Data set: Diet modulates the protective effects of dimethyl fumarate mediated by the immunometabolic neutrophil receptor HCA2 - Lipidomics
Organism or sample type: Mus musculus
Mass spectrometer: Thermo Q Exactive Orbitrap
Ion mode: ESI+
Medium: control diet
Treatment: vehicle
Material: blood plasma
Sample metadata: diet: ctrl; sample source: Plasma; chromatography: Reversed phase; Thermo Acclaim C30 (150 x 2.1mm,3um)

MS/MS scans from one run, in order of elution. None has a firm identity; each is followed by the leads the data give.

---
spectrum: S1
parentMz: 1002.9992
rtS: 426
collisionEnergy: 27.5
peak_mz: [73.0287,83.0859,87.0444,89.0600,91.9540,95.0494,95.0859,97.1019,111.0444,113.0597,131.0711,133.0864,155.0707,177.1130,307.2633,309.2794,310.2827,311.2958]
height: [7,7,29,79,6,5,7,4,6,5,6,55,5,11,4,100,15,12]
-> By mass alone: 95.0859 C7H11+, 89.0600 C4H9O2+, 87.0444 C4H7O2+, 83.0859 C6H11+, 73.0287 C3H5O2+. Possible markers: 89.0600 (polyethylene glycol unit). The spectrum may be mixed.

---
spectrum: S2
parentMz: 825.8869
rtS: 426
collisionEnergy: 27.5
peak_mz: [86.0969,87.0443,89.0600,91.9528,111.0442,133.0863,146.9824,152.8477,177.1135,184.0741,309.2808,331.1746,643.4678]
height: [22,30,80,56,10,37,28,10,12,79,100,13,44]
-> By mass alone: 89.0600 C4H9O2+, 87.0443 C4H7O2+, 86.0969 C5H12N+. Possible markers: 89.0600 (polyethylene glycol unit). The spectrum may be mixed.

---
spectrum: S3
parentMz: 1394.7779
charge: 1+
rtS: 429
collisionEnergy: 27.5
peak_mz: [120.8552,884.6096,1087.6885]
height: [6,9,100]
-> [M+Na]+ of C65H117N3O27; a weak lead is CCCCCCCCCCCCCC=CC(O)C(COC1OC(CO)C(OC2OC(CO)C(OC3OC(CO)C(O)C(O)C3NC(C)=O)C(OC3(C(=O)O)CC(O)C(NC(=O)CO)C(C(O)C(O)CO)O3)C2O)C(O)C1O)NC(=O)CCCCCCCCCCCCCCC or something close to it. Confidence 0.51.
Ranked candidates for C65H117N3O27 [M+Na]+: CCCCCCCCCCCCCC=CC(O)C(COC1OC(CO)C(OC2OC(CO)C(OC3OC(CO)C(O)C(O)C3NC(C)=O)C(OC3(C(=O)O)CC(O)C(NC(=O)CO)C(C(O)C(O)CO)O3)C2O)C(O)C1O)NC(=O)CCCCCCCCCCCCCCC (0.30) | something else (0.70)
